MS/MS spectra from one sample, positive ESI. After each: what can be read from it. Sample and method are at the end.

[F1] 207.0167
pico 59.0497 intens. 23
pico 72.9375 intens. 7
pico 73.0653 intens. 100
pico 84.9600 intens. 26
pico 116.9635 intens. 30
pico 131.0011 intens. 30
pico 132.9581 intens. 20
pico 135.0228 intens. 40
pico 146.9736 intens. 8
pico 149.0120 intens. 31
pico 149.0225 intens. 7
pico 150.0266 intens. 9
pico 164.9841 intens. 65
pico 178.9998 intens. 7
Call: Small ions: 59.0497 C3H7O+. No formula scored well. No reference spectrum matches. Retention 1.7 min.

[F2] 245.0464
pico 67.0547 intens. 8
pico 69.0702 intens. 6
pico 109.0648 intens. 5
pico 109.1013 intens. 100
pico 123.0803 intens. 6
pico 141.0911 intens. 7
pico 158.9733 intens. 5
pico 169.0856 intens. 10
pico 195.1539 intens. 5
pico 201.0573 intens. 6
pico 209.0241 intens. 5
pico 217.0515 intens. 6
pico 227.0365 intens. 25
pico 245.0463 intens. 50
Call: Neutral losses: H2O to 227.0365. Tentative formulas, best first: C10H13O5S+ (score 0.86, explains 74%). If right, neutral C10H12O5S, [M+H]+. Assuming C10H13O5S+: fragment formulas: 227.0365 C10H11O4S+, 217.0515 C9H13O4S+, 201.0573 C9H13O3S+, 169.0856 C9H13O3+, 141.0911 C8H13O2+, 123.0803 C8H11O+, 109.1013 C8H13+, 109.0648 C7H9O+, 69.0702 C5H9+, 67.0547 C5H7+. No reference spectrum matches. Retention 7.5 min.

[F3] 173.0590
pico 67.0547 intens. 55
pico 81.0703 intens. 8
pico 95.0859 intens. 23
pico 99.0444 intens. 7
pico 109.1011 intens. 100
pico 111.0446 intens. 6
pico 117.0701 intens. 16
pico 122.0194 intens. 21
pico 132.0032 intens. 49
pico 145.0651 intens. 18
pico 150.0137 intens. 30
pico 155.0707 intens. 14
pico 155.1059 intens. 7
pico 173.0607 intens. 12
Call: Ion formula probably C11H9O2+. Some main peaks are unassigned, so the spectrum may be mixed. Retention 8.3 min.

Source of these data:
Listed for the study as a whole: Bacteria, Fungi
Mass spectrometer: Q Exactive Plus
Material: building material coupon swab
Setting: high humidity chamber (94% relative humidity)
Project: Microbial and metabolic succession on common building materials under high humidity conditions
Tags: metabolomics, built environment
Repository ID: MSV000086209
